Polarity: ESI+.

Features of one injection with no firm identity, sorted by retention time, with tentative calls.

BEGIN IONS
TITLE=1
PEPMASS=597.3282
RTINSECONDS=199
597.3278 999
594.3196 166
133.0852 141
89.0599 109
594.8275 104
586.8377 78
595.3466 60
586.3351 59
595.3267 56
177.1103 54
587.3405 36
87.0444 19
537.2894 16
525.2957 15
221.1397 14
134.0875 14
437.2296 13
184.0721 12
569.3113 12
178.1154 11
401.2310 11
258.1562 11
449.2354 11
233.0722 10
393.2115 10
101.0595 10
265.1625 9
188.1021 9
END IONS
Small ions: 101.0595 C5H9O2+, 89.0599 C4H9O2+, 87.0444 C4H7O2+. Often a marker: 89.0599 (polyethylene glycol unit); isomers are possible. Formula: undetermined. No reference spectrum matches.

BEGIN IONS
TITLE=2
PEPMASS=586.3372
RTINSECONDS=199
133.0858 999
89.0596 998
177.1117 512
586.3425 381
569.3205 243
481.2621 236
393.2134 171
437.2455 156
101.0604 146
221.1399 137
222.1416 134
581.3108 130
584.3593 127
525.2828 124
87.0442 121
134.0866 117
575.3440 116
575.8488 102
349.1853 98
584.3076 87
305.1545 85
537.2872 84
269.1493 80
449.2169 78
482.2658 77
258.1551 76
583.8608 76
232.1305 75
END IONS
Small ions: 89.0596 C4H9O2+, 87.0442 C4H7O2+. Often a marker: 89.0596 (polyethylene glycol unit); isomers are possible. Candidate ion formulas, none certain: C33H48NO8+ (score 0.49, explains 64%). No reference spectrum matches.

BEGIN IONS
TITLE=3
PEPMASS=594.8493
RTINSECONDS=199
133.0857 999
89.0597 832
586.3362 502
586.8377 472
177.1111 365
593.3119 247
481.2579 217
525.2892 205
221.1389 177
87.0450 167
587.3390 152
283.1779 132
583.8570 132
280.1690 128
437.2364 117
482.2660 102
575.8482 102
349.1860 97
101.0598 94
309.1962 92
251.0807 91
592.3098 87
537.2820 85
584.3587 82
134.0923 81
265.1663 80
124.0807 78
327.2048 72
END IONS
Small ions: 101.0598 C5H9O2+, 89.0597 C4H9O2+. Often a marker: 89.0597 (polyethylene glycol unit); isomers are possible. Formula: undetermined. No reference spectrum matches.

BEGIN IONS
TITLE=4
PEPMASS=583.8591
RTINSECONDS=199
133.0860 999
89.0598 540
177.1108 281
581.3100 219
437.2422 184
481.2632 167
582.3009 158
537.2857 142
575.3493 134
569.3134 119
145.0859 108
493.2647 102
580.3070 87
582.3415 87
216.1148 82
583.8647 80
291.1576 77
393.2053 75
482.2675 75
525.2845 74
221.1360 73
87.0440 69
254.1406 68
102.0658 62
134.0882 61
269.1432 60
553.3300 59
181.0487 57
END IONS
Small ions: 145.0859 C7H13O3+, 102.0658 C3H8N3O+, 89.0598 C4H9O2+, 87.0440 C4H7O2+. Often a marker: 89.0598 (polyethylene glycol unit); isomers are possible. Formula: undetermined. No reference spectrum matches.

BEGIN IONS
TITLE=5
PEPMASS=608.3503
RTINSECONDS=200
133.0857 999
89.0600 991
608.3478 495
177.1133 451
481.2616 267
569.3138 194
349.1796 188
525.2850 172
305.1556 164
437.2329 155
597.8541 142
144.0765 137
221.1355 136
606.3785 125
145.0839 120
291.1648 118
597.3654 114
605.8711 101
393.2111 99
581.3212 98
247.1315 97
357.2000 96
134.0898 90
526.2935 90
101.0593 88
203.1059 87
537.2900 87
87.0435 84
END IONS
Small ions: 144.0765 C5H10N3O2+, 89.0600 C4H9O2+, 87.0435 C4H7O2+. Often a marker: 89.0600 (polyethylene glycol unit); isomers are possible. Formula: undetermined. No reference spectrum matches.

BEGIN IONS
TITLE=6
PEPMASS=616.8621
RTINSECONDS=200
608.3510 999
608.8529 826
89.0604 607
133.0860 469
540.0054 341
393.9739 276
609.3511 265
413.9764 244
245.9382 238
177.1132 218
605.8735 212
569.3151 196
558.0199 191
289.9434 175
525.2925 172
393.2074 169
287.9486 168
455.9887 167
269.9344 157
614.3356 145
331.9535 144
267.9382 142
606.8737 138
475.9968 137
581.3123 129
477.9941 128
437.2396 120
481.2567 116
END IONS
Reads as inorganic or metal-containing ion. A better scan would help confirm this. Confidence 0.78.

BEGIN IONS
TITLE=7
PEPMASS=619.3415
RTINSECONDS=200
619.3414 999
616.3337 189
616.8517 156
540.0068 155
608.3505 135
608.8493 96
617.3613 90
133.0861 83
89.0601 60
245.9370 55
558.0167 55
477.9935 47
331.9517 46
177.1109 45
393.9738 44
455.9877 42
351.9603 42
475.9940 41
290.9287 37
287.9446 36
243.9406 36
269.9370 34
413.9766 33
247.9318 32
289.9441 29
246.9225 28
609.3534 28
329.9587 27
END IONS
Small ions: 89.0601 C4H9O2+. Often a marker: 89.0601 (polyethylene glycol unit); isomers are possible. Formula: undetermined. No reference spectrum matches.

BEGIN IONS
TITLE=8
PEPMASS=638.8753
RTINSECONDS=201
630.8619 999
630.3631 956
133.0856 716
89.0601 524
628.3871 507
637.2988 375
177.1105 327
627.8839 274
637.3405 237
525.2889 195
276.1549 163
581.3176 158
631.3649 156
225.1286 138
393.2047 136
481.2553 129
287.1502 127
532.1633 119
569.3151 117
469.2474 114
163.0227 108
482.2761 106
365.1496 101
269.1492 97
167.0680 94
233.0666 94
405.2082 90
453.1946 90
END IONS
Small ions: 89.0601 C4H9O2+. Often a marker: 89.0601 (polyethylene glycol unit); isomers are possible. Formula: undetermined. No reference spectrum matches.

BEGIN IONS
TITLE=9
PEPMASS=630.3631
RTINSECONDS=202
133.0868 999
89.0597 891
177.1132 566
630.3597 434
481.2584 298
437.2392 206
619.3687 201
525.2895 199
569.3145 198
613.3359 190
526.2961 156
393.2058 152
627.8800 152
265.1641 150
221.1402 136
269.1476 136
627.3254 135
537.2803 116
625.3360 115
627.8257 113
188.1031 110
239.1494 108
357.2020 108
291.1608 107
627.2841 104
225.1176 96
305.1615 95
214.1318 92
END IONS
Precursor loses NH3 to 613.3359. Small ions: 89.0597 C4H9O2+. Often a marker: 89.0597 (polyethylene glycol unit); isomers are possible. Formula: undetermined. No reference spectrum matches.

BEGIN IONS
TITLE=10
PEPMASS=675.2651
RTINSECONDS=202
151.0389 999 C8H7O3+
313.0919 300 C14H17O8+
169.0506 119
152.0388 113
314.0984 103 C14H18O8+•
137.0591 102 C8H9O2+
181.0503 96
295.0805 87 C14H15O7+
327.1568 49
649.3427 45
563.1205 40
163.0777 38
125.0602 36
221.1395 31
345.1755 31
295.1293 30
165.0919 28
641.3459 28
649.8415 27
151.0712 24
127.0356 24
381.2299 24
277.0768 22
350.0867 21
672.2640 21
315.0961 20
650.3416 20
471.1879 19
END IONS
[M+H]+ of C34H42O14; a weak lead is COc1cc(CC(CO)C(CO)Cc2ccc(OC3OC(COC(=O)c4ccc(O)c(OC)c4)C(O)C(O)C3O)c(OC)c2)ccc1O or something close to it. Confidence 0.52.
Chance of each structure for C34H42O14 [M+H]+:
  41% COc1cc(CC(CO)C(CO)Cc2ccc(OC3OC(COC(=O)c4ccc(O)c(OC)c4)C(O)C(O)C3O)c(OC)c2)ccc1O
  59% not listed

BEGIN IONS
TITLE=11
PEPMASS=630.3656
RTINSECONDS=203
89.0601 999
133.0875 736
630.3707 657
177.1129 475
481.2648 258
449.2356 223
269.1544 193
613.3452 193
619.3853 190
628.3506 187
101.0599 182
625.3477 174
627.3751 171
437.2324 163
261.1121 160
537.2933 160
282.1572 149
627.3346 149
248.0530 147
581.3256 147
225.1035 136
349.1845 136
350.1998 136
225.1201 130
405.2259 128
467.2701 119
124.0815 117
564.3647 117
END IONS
Small ions: 101.0599 C5H9O2+, 89.0601 C4H9O2+. Often a marker: 89.0601 (polyethylene glycol unit); isomers are possible. Formula: undetermined. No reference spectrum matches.

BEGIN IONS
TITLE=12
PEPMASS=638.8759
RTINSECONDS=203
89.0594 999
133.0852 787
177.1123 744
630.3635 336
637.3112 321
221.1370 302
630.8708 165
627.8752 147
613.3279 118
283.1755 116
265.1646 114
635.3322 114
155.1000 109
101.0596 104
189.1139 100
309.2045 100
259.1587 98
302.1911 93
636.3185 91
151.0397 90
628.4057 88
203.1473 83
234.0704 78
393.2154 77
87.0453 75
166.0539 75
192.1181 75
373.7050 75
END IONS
Small ions: 101.0596 C5H9O2+, 89.0594 C4H9O2+. Often a marker: 89.0594 (polyethylene glycol unit); isomers are possible. Formula: undetermined. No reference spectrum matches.

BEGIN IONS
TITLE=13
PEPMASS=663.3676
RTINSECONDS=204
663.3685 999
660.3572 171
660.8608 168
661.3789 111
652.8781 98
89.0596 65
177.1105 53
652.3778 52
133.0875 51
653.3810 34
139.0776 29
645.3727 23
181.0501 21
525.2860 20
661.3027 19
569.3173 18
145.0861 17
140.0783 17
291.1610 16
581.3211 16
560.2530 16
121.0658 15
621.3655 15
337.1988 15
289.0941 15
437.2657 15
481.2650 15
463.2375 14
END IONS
Ion formula probably C34H56NaO11+. This ion alone may not settle the call.

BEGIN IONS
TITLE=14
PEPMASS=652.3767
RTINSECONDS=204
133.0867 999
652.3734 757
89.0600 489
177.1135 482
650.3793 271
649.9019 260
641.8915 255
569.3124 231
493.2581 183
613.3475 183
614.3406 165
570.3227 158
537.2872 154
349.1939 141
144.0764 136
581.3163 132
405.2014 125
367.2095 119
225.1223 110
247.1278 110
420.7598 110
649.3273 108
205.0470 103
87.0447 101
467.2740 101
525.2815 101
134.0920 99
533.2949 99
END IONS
Small ions: 144.0764 C5H10N3O2+, 89.0600 C4H9O2+. Often a marker: 89.0600 (polyethylene glycol unit); isomers are possible. Formula: undetermined. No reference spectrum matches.

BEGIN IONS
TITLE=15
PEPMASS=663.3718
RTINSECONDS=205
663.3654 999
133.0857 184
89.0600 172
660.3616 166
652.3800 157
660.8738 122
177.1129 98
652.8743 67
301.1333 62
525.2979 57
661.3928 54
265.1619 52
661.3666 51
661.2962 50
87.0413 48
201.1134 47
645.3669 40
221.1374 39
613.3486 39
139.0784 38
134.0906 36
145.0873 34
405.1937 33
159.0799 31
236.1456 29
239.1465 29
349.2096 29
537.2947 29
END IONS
Small ions: 89.0600 C4H9O2+. Often a marker: 89.0600 (polyethylene glycol unit); isomers are possible. Formula: undetermined. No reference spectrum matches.

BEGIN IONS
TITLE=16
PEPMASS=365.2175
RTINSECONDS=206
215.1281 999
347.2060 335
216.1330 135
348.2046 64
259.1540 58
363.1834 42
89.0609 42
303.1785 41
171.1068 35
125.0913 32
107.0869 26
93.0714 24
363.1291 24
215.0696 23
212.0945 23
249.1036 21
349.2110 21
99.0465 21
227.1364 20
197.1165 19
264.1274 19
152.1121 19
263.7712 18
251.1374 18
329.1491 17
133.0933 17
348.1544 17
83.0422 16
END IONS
Precursor loses H2O to 347.2060. Candidate ion formulas, none certain: C17H33O8+ (score 0.79, explains 44%); C18H29N4O4+ (score 0.20, explains 47%). The first would be C17H32O8 as [M+H]+. Under C17H33O8+: main product ions: 347.2060 C17H31O7+, 303.1785 C15H27O6+, 259.1540 C13H23O5+, 215.1281 C11H19O4+. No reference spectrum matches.

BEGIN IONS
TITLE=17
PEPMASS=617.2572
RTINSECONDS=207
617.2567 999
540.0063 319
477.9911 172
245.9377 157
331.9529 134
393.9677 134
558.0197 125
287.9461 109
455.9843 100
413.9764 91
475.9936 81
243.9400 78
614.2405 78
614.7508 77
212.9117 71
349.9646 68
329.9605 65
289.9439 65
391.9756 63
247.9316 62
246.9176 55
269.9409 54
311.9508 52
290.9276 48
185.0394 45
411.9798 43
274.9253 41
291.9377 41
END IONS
Ion formula probably C30H42NaO12+. A better scan would help confirm this. Some main peaks are unassigned, so the spectrum may be mixed.

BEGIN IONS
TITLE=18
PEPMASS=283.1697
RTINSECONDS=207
107.0490 999 C7H7O+
283.1685 396 C19H23O2+ (precursor)
189.1269 240 C13H17O+
108.0508 87
147.0796 73 C10H11O+
133.0628 69
190.1284 40
121.0665 39
267.1271 35
281.1633 35
107.0242 32
198.0819 31
205.0961 30
134.0720 26
121.1087 24
179.1007 23
239.1158 23
199.1009 21
211.0744 21
207.0488 20
124.1236 20
84.0645 19
93.0722 19
222.1203 19
85.0651 19
156.0010 17
281.1958 17
158.1341 16
END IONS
Likely formula C19H22O2 ([M+H]+, ion C19H23O2+). A better scan would help confirm this. Confidence 0.73.

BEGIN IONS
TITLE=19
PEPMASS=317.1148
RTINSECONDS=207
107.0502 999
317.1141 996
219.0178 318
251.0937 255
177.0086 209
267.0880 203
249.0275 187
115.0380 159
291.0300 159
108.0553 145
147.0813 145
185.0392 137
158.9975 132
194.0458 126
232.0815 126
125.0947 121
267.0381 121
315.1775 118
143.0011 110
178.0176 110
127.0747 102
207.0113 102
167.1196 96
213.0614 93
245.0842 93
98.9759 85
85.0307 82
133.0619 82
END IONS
Ion formula probably C19H18NaO3+. This ion alone may not settle the call.
